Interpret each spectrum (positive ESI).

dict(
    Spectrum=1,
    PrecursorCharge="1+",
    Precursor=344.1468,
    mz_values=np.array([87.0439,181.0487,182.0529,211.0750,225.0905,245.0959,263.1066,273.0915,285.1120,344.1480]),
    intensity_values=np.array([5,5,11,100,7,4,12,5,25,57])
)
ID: Fragments: 285.1120 C17H17O4+, 211.0750 C14H11O2+. Ion formula probably C19H22NO5+. RT = 1.6 min

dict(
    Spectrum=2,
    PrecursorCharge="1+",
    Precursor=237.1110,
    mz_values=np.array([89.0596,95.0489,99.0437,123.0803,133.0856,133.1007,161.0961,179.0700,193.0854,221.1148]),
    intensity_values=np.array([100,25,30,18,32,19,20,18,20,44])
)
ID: Fragment formulas: 193.0854 C11H13O3+, 161.0961 C11H13O+, 133.0856 C6H13O3+, 99.0437 C5H7O2+, 95.0489 C6H7O+, 89.0596 C4H9O2+. Ion formula probably C13H17O4+. RT = 2.0 min

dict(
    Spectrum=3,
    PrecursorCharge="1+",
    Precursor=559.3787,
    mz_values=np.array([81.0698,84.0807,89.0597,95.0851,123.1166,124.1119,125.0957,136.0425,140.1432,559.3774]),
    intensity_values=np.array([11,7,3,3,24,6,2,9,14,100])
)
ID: Fragments with one fitting formula: 140.1432 C9H18N+, 124.1119 C8H14N+, 123.1166 C9H15+, 84.0807 C5H10N+, 81.0698 C6H9+. Commonly read as 84.0807 (lysine or pipecolate immonium), though other structures fit. No formula scored well. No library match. RT = 5.1 min

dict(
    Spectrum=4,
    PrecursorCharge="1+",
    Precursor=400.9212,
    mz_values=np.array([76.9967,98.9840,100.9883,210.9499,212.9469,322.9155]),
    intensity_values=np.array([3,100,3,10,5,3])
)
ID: Reads as inorganic or metal-containing ion. RT = 5.5 min

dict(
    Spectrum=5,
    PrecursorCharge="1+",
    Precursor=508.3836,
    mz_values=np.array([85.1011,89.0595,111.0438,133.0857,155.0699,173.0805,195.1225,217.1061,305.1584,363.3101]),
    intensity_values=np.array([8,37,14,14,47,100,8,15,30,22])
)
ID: Assigned ions: 173.0805 C8H13O4+, 155.0699 C8H11O3+, 89.0595 C4H9O2+. [M+NH4]+ of C26H50O8; a weak lead is CCCCCCCCCCCCOCCOCCOCCOCCOC(=O)CCCCC(=O)O or something close to it. RT = 6.9 min.
Chance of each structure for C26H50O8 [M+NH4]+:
CCCCCCCCCCCCOCCOCCOCCOCCOC(=O)CCCCC(=O)O, p=61%
not listed, p=39%

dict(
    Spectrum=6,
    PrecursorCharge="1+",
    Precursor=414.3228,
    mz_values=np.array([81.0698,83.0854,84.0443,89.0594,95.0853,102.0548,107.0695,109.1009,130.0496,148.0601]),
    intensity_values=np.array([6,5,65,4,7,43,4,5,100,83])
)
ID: Peaks explained: 148.0601 C5H10NO4+, 130.0496 C5H8NO3+, 102.0548 C4H8NO2+, 95.0853 C7H11+, 84.0443 C4H6NO+, 81.0698 C6H9+. Likely Glu-C18:0, CCCCCCCCCCCCCCCCCC(=O)NC(CCC(=O)O)C(=O)O or a close isomer (C23H43NO5, [M+H]+). RT = 7.0 min.
Chance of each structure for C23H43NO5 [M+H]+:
Glu-C18:0, CCCCCCCCCCCCCCCCCC(=O)NC(CCC(=O)O)C(=O)O, p=88%
not listed, p=12%

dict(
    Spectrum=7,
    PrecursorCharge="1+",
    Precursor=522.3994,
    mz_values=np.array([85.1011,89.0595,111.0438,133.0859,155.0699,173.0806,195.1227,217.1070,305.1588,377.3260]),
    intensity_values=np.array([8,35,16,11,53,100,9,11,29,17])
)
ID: Fragments with one fitting formula: 173.0806 C8H13O4+, 155.0699 C8H11O3+, 133.0859 C6H13O3+, 111.0438 C6H7O2+, 89.0595 C4H9O2+. Commonly read as 89.0595 (polyethylene glycol unit), though other structures fit. Candidate ion formulas, none certain: C27H56NO8+, score 0.72. The first would be C27H52O8 as [M+NH4]+. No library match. RT = 7.2 min

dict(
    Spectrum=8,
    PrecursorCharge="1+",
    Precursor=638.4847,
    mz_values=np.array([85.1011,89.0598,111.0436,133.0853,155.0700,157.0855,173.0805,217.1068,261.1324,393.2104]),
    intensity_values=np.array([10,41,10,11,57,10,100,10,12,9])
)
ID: Fragments with one fitting formula: 173.0805 C8H13O4+, 157.0855 C8H13O3+, 155.0700 C8H11O3+, 133.0853 C6H13O3+, 89.0598 C4H9O2+. Commonly read as 89.0598 (polyethylene glycol unit), though other structures fit. No formula scored well. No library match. RT = 7.7 min

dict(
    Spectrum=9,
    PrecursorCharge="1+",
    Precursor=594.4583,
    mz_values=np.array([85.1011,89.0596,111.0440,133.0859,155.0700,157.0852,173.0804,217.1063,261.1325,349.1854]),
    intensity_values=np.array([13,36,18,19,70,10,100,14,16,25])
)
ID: Fragments with one fitting formula: 155.0700 C8H11O3+, 133.0859 C6H13O3+, 111.0440 C6H7O2+, 89.0596 C4H9O2+, 85.1011 C6H13+. Commonly read as 133.0859 (polyethylene glycol unit), 89.0596 (polyethylene glycol unit), though other structures fit. No formula scored well. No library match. RT = 7.8 min

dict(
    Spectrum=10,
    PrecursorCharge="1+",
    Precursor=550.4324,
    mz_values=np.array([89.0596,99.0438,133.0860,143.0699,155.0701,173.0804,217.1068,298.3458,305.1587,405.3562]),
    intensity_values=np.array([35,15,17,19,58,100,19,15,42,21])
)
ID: Fragments with one fitting formula: 155.0701 C8H11O3+, 143.0699 C7H11O3+, 133.0860 C6H13O3+, 99.0438 C5H7O2+, 89.0596 C4H9O2+. Commonly read as 133.0860 (polyethylene glycol unit), 89.0596 (polyethylene glycol unit), though other structures fit. No formula scored well. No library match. RT = 7.8 min

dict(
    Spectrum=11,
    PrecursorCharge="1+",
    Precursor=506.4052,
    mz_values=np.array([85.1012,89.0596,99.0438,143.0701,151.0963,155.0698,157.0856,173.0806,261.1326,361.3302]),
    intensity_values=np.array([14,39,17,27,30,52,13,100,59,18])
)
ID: Candidate ion formulas, none certain: C27H56NO7+, score 0.53. The first would be C27H52O7 as [M+NH4]+. Under C27H56NO7+: fragments: 261.1326 C12H21O6+, 173.0806 C8H13O4+, 155.0698 C8H11O3+, 151.0963 C6H15O4+. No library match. RT = 7.8 min

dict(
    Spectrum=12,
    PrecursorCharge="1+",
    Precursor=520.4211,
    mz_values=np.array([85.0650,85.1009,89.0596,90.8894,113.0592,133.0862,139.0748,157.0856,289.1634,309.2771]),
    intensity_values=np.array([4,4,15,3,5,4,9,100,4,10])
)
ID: Fragments with one fitting formula: 157.0856 C8H13O3+, 113.0592 C6H9O2+, 89.0596 C4H9O2+. Commonly read as 89.0596 (polyethylene glycol unit), though other structures fit. Candidate ion formulas, none certain: C28H58NO7+, score 0.24. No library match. RT = 7.9 min

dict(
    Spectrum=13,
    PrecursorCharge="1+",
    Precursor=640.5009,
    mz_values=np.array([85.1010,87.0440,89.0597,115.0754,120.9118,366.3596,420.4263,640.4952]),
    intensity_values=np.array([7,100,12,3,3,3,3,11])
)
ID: Ion formula probably C33H70NO10+. This scan alone may not settle the call. RT = 8.0 min.
Chance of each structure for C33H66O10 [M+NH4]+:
C=CCOCCOCCOCCOCCOCCOCCOCCOCCOCCOCCCCCCCCCCCC, p=28%
not listed, p=72%

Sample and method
Organism listed for the study: Homo sapiens
Acquired on: Q Exactive
Material: surface swab
Extract: ethanol
Setting: house
Study: Homechem LCMS data
